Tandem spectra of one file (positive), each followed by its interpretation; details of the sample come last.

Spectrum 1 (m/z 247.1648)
+ [below 5%] at m/z 165.1108.
++ [5-20%] at m/z 84.0639,125.0936,125.9554,206.1434,207.1241.
+++ [above 20% of base peak] at m/z 124.0862 [C6H10N3+].
-> Tentative composition C12H19N6+. A better scan would help confirm this. Estimated probability 0.82. Elutes at 9.8 min.

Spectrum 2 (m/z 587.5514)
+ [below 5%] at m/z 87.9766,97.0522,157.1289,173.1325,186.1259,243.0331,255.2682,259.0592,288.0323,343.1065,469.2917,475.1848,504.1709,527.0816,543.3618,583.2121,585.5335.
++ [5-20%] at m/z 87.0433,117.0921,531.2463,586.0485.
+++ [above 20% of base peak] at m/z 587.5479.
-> Tentative composition C36H72N2NaO2+. Another ion of the same compound would help confirm this. Elutes at 9.0 min.

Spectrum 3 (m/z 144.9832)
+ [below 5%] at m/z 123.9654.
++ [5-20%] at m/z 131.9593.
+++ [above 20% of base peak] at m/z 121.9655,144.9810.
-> Reads as inorganic or metal-containing ion. Estimated probability 0.80. Elutes at 9.9 min.

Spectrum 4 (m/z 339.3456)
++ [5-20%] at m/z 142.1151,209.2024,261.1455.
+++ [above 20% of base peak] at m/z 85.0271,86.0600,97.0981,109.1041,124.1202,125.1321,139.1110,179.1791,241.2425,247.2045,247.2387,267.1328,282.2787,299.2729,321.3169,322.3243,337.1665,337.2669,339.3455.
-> Low-mass fragments fit 125.1321 C9H17+, 86.0600 C4H8NO+. Elutes at 9.5 min.

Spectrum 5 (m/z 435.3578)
++ [5-20%] at m/z 99.0421,135.1042,151.1472 [C11H19+],177.1698,235.8799,252.2300,267.1674,268.0810,273.1529,287.1166,303.1192,307.1748,379.3303 [C21H48O3P+],416.1667,419.4101,433.3501.
+++ [above 20% of base peak] at m/z 98.9837 [H4O4P+].
-> Tentatively Tris(2-ethylhexyl)phosphate, CCCCC(CC)COP(=O)(OCC(CC)CCCC)OCC(CC)CCCC or a related isomer (C24H51O4P, [M+H]+). Likely class: Organic phosphoric acids and derivatives. A better scan would help confirm this. Estimated probability 0.51. Elutes at 9.1 min.
Chance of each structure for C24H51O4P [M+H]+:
- Tris(2-ethylhexyl)phosphate, CCCCC(CC)COP(=O)(OCC(CC)CCCC)OCC(CC)CCCC 0.27
- didodecyl hydrogen phosphate, CCCCCCCCCCCCOP(=O)(O)OCCCCCCCCCCCC 0.07
- trioctyl phosphate, CCCCCCCCOP(=O)(OCCCCCCCC)OCCCCCCCC 0.05
- something else 0.61

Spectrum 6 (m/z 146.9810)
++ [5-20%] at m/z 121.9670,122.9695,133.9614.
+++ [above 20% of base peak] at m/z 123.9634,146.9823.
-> Reads as inorganic or metal-containing ion. Estimated probability 0.80. Elutes at 10.2 min.

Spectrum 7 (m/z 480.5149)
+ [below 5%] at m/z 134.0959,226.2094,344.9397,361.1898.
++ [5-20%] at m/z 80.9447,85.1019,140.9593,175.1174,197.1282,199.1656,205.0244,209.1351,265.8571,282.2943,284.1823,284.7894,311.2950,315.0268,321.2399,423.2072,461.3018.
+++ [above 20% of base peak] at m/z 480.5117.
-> Tentative composition C32H66NO+. A better scan would help confirm this. Elutes at 9.6 min.

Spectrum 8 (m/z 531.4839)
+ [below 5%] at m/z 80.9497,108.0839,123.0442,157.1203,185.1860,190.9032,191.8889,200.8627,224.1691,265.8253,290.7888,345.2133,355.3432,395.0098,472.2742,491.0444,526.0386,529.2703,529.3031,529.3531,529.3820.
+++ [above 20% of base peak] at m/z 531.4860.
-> Ion formula C32H64N2NaO2+; adduct and structure open. Another ion of the same compound would help confirm this. Elutes at 9.7 min.

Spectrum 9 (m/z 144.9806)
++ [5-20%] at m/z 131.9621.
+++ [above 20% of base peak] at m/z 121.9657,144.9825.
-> Reads as inorganic or metal-containing ion. Estimated probability 0.80. Elutes at 9.8 min.

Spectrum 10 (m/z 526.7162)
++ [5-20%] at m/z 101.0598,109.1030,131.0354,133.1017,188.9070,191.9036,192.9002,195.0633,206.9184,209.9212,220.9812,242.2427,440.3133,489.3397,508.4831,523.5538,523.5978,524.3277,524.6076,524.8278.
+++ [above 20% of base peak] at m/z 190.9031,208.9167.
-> Low-mass fragments fit 133.1017 C10H13+, 101.0598 C5H9O2+. Elutes at 9.4 min.

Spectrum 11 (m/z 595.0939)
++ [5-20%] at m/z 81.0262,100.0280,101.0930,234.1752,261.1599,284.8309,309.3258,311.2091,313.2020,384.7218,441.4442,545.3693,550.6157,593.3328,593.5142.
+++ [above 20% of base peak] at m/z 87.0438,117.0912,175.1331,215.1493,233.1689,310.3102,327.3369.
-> Low-mass fragments fit 117.0912 C6H13O2+, 87.0438 C4H7O2+. Elutes at 9.1 min.

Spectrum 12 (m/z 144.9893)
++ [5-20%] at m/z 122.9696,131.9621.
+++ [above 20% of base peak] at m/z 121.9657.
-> Reads as inorganic or metal-containing ion. Estimated probability 0.80. Elutes at 10.1 min.

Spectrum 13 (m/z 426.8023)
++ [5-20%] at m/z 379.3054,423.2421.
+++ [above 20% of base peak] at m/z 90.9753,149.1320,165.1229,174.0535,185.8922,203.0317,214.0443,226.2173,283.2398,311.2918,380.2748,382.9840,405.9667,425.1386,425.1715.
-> Low-mass fragments fit 165.1229 C6H17N2O3+, 149.1320 C11H17+. Elutes at 10.1 min.

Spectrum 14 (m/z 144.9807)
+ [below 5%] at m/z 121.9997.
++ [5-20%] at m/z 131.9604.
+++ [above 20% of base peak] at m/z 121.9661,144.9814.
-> Reads as inorganic or metal-containing ion. Estimated probability 0.80. Elutes at 10.2 min.

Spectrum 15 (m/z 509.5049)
+ [below 5%] at m/z 181.9471,243.2472,300.3090,301.3074,309.3257 [C20H41N2+],310.3181,311.3095,327.3463,429.3209,507.2852.
++ [5-20%] at m/z 226.2163 [C14H28NO+],253.2648 [C16H33N2+],255.2514,271.2717,272.2775,281.2975,283.2806,299.3069 [C18H39N2O+].
+++ [above 20% of base peak] at m/z 254.2486 [C16H32NO+],282.2793 [C18H36NO+],509.5050 [precursor].
-> Tentative composition C32H65N2O2+. A better scan would help confirm this. Estimated probability 0.78. Elutes at 9.7 min.
Chance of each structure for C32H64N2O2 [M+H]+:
- N-[2-(tetradecanoylamino)ethyl]hexadecanamide, CCCCCCCCCCCCCCCC(=O)NCCNC(=O)CCCCCCCCCCCCC 0.09
- N-[4-(tetradecanoylamino)butyl]tetradecanamide, CCCCCCCCCCCCCC(=O)NCCCCNC(=O)CCCCCCCCCCCCC 0.03
- something else 0.88

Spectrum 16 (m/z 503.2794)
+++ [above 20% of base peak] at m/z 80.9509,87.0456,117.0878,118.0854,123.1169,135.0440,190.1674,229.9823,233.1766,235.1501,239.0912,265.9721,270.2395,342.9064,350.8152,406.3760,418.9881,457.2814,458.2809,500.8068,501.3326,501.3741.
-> Low-mass fragments fit 123.1169 C9H15+, 118.0854 C5H12NO2+. Elutes at 9.2 min.

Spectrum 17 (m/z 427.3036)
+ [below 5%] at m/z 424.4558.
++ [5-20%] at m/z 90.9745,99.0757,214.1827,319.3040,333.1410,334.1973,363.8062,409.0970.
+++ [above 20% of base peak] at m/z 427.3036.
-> Tentative composition C22H44NaO6+. A better scan would help confirm this. Elutes at 9.2 min.

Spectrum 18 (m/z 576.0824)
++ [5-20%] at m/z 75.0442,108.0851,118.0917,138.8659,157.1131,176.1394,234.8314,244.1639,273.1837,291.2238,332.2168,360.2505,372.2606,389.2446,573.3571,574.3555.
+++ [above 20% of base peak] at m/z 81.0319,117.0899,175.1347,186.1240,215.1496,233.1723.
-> Low-mass fragments fit 75.0442 C3H7O2+. Elutes at 9.1 min.

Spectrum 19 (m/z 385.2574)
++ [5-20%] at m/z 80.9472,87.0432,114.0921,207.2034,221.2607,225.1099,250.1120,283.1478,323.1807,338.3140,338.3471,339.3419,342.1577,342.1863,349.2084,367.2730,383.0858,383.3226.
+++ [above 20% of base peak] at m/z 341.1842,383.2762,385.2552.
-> Low-mass fragments fit 114.0921 C6H12NO+, 87.0432 C4H7O2+. Elutes at 10.0 min.

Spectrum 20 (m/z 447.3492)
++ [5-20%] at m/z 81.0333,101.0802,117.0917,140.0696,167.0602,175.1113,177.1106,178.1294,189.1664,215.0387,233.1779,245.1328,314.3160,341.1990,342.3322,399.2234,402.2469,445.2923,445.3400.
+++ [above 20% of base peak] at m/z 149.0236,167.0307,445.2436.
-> Tentative composition C28H47O4+. A better scan would help confirm this. Some main peaks are unassigned, so the spectrum may be mixed. Elutes at 9.2 min.

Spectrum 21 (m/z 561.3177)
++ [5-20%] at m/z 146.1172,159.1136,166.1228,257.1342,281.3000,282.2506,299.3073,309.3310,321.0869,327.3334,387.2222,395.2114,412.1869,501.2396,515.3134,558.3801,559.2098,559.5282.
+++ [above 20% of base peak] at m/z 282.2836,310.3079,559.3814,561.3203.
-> Mass differences fit CH2O2 to 515.3134. Low-mass fragments fit 166.1228 C10H16NO+. Elutes at 9.4 min.

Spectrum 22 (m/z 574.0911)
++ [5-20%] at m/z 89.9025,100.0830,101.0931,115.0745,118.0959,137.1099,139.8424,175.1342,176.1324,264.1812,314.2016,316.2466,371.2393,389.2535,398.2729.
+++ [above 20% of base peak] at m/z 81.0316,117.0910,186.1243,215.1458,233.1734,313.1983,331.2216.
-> Low-mass fragments fit 117.0910 C6H13O2+. Elutes at 9.0 min.

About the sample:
Instrument: maXis
Study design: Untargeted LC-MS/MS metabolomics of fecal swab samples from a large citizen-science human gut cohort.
Run type: blank
Study: AmericanGut3K dataset
